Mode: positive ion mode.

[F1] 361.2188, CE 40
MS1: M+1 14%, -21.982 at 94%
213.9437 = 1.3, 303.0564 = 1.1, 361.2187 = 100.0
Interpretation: The ion is C16H34NaO7+. This ion alone may not settle the call. tR 4.7 min.

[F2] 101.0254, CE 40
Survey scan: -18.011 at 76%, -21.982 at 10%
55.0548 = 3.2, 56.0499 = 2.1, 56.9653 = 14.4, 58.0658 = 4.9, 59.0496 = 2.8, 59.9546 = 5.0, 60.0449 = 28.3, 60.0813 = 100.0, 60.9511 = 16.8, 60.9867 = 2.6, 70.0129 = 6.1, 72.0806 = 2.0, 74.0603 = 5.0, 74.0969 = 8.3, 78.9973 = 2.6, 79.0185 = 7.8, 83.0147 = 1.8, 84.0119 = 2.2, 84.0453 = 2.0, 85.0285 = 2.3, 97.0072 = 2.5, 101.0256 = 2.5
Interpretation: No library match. Formula: undetermined. tR 4.6 min.

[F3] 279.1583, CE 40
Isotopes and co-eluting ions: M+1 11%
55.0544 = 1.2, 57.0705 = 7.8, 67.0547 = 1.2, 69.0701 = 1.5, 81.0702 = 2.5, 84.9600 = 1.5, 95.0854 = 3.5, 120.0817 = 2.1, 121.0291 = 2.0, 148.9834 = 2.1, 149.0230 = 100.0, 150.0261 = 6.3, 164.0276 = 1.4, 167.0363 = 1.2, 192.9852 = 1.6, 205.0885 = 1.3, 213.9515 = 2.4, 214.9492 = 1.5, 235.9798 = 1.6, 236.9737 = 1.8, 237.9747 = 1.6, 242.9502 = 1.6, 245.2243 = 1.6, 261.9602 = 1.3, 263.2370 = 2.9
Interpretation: Tentative composition C16H23O4+. The call may need more than this one scan. tR 4.7 min.
Peak formulas, by exact mass: 57.0705 C4H9+ | 149.0230 C8H5O3+
Possible structures for C16H22O4 [M+H]+ (probability): Dibutyl phthalate, CCCCOC(=O)c1ccccc1C(=O)OCCCC (0.50) | Diisobutyl phthalate, CC(C)COC(=O)c1ccccc1C(=O)OCC(C)C (0.04) | something else (0.46)

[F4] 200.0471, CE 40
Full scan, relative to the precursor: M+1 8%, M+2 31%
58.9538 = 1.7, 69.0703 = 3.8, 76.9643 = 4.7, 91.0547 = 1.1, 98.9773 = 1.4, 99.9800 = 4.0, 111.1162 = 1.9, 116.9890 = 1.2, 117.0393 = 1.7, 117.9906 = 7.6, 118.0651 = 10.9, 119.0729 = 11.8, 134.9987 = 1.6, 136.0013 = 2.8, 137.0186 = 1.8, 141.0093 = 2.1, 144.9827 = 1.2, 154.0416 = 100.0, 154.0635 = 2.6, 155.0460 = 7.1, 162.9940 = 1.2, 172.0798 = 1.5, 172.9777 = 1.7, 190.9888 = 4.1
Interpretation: Tentatively Fenclonine, NC(Cc1ccc(Cl)cc1)C(=O)O (C9H10ClNO2, [M+H]+). tR 4.6 min.
Peak formulas, by exact mass: 118.0651 C8H8N+ loss of CH3ClO2 | 119.0729 C8H9N+• | 154.0416 C8H9ClN+ loss of CH2O2
Possible structures for C9H10ClNO2 [M+H]+ (probability): Fenclonine, NC(Cc1ccc(Cl)cc1)C(=O)O (0.54) | 2-Chloro-phenylalanine, NC(Cc1ccccc1Cl)C(=O)O (0.07) | 3-chloro-phenylalanine, NC(Cc1cccc(Cl)c1)C(=O)O (0.05) | something else (0.34)

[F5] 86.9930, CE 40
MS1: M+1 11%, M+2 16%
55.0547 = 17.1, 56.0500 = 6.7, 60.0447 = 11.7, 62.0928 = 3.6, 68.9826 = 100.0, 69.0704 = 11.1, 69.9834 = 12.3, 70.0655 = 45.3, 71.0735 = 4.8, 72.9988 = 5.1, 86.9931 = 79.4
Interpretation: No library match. Formula: undetermined. Mass differences fit H2O to 68.9826. tR 4.8 min.

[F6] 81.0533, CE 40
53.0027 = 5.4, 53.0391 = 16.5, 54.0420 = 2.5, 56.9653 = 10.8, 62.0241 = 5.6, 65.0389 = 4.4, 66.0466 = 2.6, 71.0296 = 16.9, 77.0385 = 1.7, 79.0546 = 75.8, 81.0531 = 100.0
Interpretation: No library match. Formula: undetermined. The spectrum may be mixed. tR 4.6 min.

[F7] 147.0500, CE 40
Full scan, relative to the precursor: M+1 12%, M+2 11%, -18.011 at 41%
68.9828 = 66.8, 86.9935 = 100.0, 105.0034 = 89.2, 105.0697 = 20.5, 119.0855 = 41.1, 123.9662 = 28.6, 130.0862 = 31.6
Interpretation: Likely magnesium adduct ion: MgC4H11O4+. tR 4.8 min.

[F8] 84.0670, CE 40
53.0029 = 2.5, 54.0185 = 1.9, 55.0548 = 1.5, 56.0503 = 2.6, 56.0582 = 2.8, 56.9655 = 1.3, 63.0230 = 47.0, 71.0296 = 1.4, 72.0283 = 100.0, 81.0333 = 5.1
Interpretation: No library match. Formula: undetermined. The spectrum may be mixed. tR 4.7 min.

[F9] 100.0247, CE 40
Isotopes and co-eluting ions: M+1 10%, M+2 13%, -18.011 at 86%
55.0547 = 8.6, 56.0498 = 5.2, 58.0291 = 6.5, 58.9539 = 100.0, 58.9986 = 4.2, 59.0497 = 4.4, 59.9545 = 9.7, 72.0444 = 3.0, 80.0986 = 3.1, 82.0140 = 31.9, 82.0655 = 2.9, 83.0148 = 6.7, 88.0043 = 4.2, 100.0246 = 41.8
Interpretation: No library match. Formula: undetermined. Mass differences fit H2O to 82.0140. tR 4.6 min.

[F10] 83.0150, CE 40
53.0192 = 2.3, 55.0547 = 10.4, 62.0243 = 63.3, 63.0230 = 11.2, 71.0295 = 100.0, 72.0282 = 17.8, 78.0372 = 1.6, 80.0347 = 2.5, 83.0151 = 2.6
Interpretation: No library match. Formula: undetermined. The spectrum may be mixed. tR 4.7 min.

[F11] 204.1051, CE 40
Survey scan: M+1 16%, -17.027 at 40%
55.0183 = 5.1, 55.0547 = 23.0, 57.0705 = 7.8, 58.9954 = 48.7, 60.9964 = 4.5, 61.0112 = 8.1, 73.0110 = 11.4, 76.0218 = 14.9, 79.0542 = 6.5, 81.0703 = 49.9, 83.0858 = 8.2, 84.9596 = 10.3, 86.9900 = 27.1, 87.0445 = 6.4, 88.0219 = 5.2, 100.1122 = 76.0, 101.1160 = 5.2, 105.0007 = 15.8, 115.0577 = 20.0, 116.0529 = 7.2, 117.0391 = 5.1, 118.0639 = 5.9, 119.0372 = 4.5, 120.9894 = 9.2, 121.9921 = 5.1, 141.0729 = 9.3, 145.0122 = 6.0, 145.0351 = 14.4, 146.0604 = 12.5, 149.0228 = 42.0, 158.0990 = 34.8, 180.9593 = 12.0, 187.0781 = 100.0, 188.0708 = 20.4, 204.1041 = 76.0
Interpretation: Tentatively 2-pentyl-1,3-thiazolidine-4-carboxylic acid, CCCCCC1NC(C(=O)O)CS1 or a related isomer (C9H17NO2S, [M+H]+). Likely class: Carboxylic acids and derivatives. tR 4.7 min.
Peak formulas, by exact mass: 55.0183 C3H3O+ | 55.0547 C4H7+ | 57.0705 C4H9+ | 58.9954 C2H3S+ | 61.0112 C2H5S+ | 73.0110 C3H5S+ | 76.0218 C2H6NS+ | 79.0542 C6H7+ | 81.0703 C6H9+ | 83.0858 C6H11+ | 86.9900 C3H3OS+ | 87.0445 C4H7O2+ | 88.0219 C3H6NS+ | 100.1122 C6H14N+ | 105.0007 C3H5O2S+ loss of C6H13N | 115.0577 C6H11S+ loss of C3H7NO2 | 116.0529 C5H10NS+ loss of C4H8O2 | 141.0729 C8H13S+ loss of CH5NO2 | 158.0990 C8H16NS+ loss of CH2O2 | 187.0781 C9H15O2S+ loss of NH3 | 204.1041 precursor
Possible structures for C9H17NO2S [M+H]+ (probability): 2-pentyl-1,3-thiazolidine-4-carboxylic acid, CCCCCC1NC(C(=O)O)CS1 (0.41) | 2-pentan-2-yl-1,3-thiazolidine-4-carboxylic acid, CCCC(C)C1NC(C(=O)O)CS1 (0.07) | something else (0.52)

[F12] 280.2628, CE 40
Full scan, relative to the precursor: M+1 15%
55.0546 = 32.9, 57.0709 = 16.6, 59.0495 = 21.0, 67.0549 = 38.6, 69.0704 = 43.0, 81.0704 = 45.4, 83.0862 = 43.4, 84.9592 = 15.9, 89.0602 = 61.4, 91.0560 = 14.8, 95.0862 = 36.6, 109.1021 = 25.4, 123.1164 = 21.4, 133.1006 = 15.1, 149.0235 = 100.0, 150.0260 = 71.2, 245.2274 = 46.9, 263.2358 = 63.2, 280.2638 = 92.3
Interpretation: The ion is C18H34NO+. tR 4.6 min.
Peak formulas, by exact mass: 55.0546 C4H7+ | 57.0709 C4H9+ | 59.0495 C3H7O+ | 67.0549 C5H7+ | 69.0704 C5H9+ | 81.0704 C6H9+ | 83.0862 C6H11+ | 95.0862 C7H11+ | 109.1021 C8H13+ | 123.1164 C9H15+ | 133.1006 C10H13+ | 245.2274 C18H29+ loss of H2O + NH3 | 280.2638 precursor

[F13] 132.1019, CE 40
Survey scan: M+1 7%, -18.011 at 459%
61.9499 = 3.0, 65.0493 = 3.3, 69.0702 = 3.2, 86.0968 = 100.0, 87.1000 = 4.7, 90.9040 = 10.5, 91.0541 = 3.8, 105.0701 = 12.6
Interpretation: C6H14NO2+; most likely C6H13NO2 as [M+H]+. No structure assigned. A better scan would help confirm this. tR 4.7 min.
Peak formulas, by exact mass: 86.0968 C5H12N+ loss of CH2O2
Possible structures for C6H13NO2 [M+H]+ (probability): Leucine, CC(C)CC(N)C(=O)O (0.27) | Norleucine, CCCCC(N)C(=O)O (0.09) | something else (0.64)

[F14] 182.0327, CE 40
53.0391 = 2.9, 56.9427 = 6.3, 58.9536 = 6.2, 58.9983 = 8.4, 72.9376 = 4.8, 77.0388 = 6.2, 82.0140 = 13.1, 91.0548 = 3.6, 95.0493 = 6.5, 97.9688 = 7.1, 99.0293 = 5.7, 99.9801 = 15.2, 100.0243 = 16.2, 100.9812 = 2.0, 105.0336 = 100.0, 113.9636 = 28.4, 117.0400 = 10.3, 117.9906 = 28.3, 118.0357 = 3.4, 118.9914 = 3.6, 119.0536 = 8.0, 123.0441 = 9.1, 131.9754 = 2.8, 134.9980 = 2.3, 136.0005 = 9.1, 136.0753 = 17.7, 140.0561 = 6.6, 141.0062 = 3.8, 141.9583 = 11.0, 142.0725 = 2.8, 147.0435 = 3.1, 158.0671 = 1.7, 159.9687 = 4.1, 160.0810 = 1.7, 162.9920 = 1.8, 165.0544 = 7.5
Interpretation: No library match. Formula: undetermined. Small ions: 77.0388 C6H5+. tR 4.6 min.

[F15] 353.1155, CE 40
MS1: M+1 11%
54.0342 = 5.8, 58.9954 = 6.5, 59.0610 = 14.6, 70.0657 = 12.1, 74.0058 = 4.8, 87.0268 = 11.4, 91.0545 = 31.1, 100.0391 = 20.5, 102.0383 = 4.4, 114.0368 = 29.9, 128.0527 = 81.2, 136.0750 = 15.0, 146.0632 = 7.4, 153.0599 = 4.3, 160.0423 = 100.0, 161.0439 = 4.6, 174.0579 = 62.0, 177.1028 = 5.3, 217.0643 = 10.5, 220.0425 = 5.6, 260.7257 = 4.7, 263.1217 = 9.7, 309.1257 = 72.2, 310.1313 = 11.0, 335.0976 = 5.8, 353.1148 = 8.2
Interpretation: Tentatively Benzylpenicilloic acid, CC1(C)SC(C(NC(=O)Cc2ccccc2)C(=O)O)NC1C(=O)O (C16H20N2O5S, [M+H]+). Likely class: Carboxylic acids and derivatives. tR 4.7 min.
Peak formulas, by exact mass: 54.0342 C3H4N+ | 58.9954 C2H3S+ | 59.0610 C2H7N2+ | 70.0657 C4H8N+ | 74.0058 C2H4NS+ | 87.0268 C4H7S+ | 91.0545 C7H7+ | 100.0391 C4H6NO2+ | 114.0368 C5H8NS+ | 128.0527 C6H10NS+ | 136.0750 C8H10NO+ | 146.0632 C6H12NOS+ | 160.0423 C6H10NO2S+ | 174.0579 C7H12NO2S+ | 177.1028 C10H13N2O+ | 217.0643 C8H13N2O3S+ | 220.0425 C11H10NO2S+ | 263.1217 C14H19N2OS+ loss of C2H2O4 | 353.1148 precursor
Possible structures for C16H20N2O5S [M+H]+ (probability): Benzylpenicilloic acid, CC1(C)SC(C(NC(=O)Cc2ccccc2)C(=O)O)NC1C(=O)O (0.70) | CC1(C)C(C(=O)O)N2C(=O)C(NC(=O)Cc3ccccc3)C2[SH]1O (0.07) | something else (0.23)

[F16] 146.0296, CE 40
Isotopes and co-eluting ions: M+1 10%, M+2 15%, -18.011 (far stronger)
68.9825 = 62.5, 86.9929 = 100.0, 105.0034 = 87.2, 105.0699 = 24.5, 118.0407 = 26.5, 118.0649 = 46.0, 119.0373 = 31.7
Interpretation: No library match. Formula: undetermined. tR 4.7 min.

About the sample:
Sample origin: Homo sapiens
Mass spectrometer: Thermo Q Exactive HF-X Orbitrap
This injection: material: gastric cancer cells; method: positive ion mode; strain: SNU-668 Erastin-resistant; genotype: non-targeting control shRNA; treatment: Control; chromatography: Reversed phase; ACQUITY UPLC HSS T3 (100 x 2.1 mm, 1.8 µm)
Data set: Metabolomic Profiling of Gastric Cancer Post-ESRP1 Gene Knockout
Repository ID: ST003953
